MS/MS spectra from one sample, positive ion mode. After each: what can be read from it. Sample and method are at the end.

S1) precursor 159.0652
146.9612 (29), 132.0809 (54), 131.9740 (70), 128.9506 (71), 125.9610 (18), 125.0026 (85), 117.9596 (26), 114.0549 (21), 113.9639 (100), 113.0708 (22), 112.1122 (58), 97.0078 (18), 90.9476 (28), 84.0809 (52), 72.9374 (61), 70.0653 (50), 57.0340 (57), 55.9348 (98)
Reads as inorganic or metal-containing ion. This scan alone may not settle the call. Confidence 0.78. Retention 0.5 min.

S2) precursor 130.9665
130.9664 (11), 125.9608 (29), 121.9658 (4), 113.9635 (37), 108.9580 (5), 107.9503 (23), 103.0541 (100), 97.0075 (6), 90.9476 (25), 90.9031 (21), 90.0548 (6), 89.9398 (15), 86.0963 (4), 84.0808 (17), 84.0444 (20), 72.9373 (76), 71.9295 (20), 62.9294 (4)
Probably not a sample metabolite as such: iron adduct ion, FeC2H5NO2+. Confidence 0.97. Retention 0.5 min.

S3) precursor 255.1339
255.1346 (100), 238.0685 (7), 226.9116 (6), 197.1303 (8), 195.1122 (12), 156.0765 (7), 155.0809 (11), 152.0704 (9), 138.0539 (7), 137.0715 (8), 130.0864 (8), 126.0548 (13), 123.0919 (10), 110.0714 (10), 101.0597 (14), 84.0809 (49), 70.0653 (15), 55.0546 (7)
Ion formula probably C12H19N2O4+. Confidence 0.75. Retention 0.5 min.
Ranked candidates for C12H18N2O4 [M+H]+: Furosine, NC(CCCCNCC(=O)c1ccco1)C(=O)O, p=5% | Pyridosine, Cc1cc(=O)c(O)cn1CCCCC(N)C(=O)O, p=5% | not listed, p=90%
Peak formulas, by exact mass: 55.0546 C4H7+ | 70.0653 C4H8N+ | 84.0809 C5H10N+ | 101.0597 C5H9O2+ | 123.0919 C7H11N2+ | 126.0548 C6H8NO2+ | 130.0864 C6H12NO2+ | 137.0715 C7H9N2O+ | 152.0704 C8H10NO2+ | 155.0809 C7H11N2O2+ | 195.1122 C10H15N2O2+ (loss of C2H4O2) | 255.1346 C12H19N2O4+ precursor

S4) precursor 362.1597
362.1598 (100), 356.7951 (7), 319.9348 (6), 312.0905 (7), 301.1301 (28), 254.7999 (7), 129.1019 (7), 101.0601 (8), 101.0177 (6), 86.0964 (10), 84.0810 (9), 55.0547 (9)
Tentative formulas, best first: C19H24NO6+ (score 0.67, explains 53%). Under C19H24NO6+: peaks explained: 101.0601 C5H9O2+, 55.0547 C4H7+. Retention 0.5 min.

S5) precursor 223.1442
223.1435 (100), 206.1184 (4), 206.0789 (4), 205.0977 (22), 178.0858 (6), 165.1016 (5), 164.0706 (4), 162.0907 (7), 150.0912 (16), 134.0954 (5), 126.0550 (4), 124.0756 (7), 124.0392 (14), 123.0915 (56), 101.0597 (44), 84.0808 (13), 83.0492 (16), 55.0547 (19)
Ion formula C12H19N2O2+; adduct and structure open. This scan alone may not settle the call. Confidence 0.94. Retention 0.5 min.
Peak formulas, by exact mass: 55.0547 C4H7+ | 83.0492 C5H7O+ | 84.0808 C5H10N+ | 101.0597 C5H9O2+ | 123.0915 C7H11N2+ | 124.0392 C6H6NO2+ (loss of C6H13N) | 124.0756 C7H10NO+ (loss of C5H9NO) | 126.0550 C6H8NO2+ (loss of C6H11N) | 134.0954 C9H12N+ (loss of C3H7NO2) | 150.0912 C9H12NO+ (loss of C3H7NO) | 162.0907 C10H12NO+ (loss of C2H7NO) | 164.0706 C9H10NO2+ (loss of C3H9N) | 165.1016 C9H13N2O+ (loss of C3H6O) | 178.0858 C10H12NO2+ (loss of C2H7N) | 206.1184 C12H16NO2+ (loss of NH3) | 223.1435 C12H19N2O2+ precursor

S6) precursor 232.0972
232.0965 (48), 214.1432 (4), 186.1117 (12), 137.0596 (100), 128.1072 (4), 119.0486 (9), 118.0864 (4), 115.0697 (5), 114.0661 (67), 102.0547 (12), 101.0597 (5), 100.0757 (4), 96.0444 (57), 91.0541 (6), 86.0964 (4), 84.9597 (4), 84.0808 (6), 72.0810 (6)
Ion formula probably C13H14NO3+. Confidence 0.58. Retention 0.5 min.
Ranked candidates for C13H14NO3 [M]+: Oc1ccc[n+](CCc2ccc(O)c(O)c2)c1 (in silico), p=18% | not listed, p=82%
Peak formulas, by exact mass: 84.0808 C5H10N+ | 91.0541 C7H7+ | 96.0444 C5H6NO+ | 100.0757 C5H10NO+ | 101.0597 C5H9O2+ | 102.0547 C4H8NO2+ | 119.0486 C8H7O+ | 137.0596 C8H9O2+ (loss of C5H5NO) | 232.0965 C13H14NO3+ precursor

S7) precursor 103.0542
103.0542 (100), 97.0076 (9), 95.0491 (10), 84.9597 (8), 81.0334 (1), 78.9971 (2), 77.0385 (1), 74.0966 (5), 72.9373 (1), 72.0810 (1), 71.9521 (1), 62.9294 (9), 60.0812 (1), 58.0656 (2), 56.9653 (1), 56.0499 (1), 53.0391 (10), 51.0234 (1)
Ion formula C8H7+; adduct and structure open. This scan alone may not settle the call. Retention 0.5 min.

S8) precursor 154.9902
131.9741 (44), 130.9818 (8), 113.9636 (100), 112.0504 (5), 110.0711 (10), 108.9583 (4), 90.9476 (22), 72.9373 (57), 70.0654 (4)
Reads as inorganic or metal-containing ion. Confidence 0.80. Retention 0.5 min.

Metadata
Sample origin: Rattus
Instrument: Q Exactive
Preparation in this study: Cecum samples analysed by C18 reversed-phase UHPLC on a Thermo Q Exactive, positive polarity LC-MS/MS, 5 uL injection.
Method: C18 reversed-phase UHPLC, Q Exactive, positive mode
Material: cecum
Dataset: SEED - Rat Cecum
Tags: SEED, CMI, rat, cecum
Repository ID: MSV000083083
